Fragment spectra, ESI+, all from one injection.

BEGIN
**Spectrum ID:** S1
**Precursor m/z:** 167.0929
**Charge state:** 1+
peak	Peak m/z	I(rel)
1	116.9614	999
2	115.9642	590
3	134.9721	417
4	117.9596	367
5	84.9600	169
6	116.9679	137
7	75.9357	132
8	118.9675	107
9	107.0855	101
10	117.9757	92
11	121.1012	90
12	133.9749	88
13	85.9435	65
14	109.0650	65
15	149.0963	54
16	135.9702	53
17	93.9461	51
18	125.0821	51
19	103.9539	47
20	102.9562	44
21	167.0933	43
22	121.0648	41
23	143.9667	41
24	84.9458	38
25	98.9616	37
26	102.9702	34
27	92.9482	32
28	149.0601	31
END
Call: Best ion formula, uncertain: C7H11N4O+. The call may need more than this one scan. Much of the strong signal is not assigned to this ion. Retention 0.3 min.

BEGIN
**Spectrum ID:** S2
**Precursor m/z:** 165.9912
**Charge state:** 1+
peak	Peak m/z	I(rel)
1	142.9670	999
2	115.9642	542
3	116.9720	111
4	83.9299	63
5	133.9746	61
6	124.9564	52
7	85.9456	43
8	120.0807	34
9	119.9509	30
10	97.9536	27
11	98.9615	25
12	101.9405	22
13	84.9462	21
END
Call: Likely inorganic or metal-containing ion. Retention 0.3 min.

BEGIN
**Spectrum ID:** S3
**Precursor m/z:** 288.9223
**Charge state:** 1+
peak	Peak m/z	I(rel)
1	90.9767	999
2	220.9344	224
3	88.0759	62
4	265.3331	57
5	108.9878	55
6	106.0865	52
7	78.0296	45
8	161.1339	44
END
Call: Likely inorganic or metal-containing ion. Retention 4.6 min.

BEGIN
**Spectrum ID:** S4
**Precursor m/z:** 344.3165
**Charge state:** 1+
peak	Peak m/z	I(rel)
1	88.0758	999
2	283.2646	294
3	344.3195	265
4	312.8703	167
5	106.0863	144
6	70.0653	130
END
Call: [M+H]+ of C20H41NO3; a weak lead is N,N-bis(2-hydroxyethyl)hexadecanamide, CCCCCCCCCCCCCCCC(=O)N(CCO)CCO or something close to it. Retention 5.2 min.
Annotated peaks: m/z 70.0653 C4H8N+; m/z 88.0758 C4H10NO+; m/z 106.0863 C4H12NO2+; m/z 283.2646 C18H35O2+ loss of C2H7NO; m/z 344.3195 precursor
Chance of each structure for C20H41NO3 [M+H]+: N,N-bis(2-hydroxyethyl)hexadecanamide, CCCCCCCCCCCCCCCC(=O)N(CCO)CCO 0.65; 2-(2-hydroxyethylamino)ethyl hexadecanoate, CCCCCCCCCCCCCCCC(=O)OCCNCCO (in silico) 0.04; other 0.31

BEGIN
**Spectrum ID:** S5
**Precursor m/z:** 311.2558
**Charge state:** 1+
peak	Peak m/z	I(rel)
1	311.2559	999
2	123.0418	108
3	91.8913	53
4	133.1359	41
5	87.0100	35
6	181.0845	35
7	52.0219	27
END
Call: Likely the lipid MG O-14:0 (C17H36O3, [M+Na]+). Retention 6.0 min.

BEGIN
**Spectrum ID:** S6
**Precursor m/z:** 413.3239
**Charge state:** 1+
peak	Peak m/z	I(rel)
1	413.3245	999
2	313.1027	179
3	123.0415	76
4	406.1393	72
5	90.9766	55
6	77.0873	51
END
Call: Ion formula C22H46NaO5+; adduct and structure open. Another ion of the same compound would help confirm this. Retention 6.3 min.

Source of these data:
Mass spectrometer: Q Exactive
Study design: Untargeted LC-MS/MS profiling of plasma from patients with osteoarthritis. The runs are individual patient samples together with pooled QC and blanks, with no comparison groups.
Run type: blank
Dataset: 05122022 Osteoarthritis plasma
Tags: plasma, arthritis
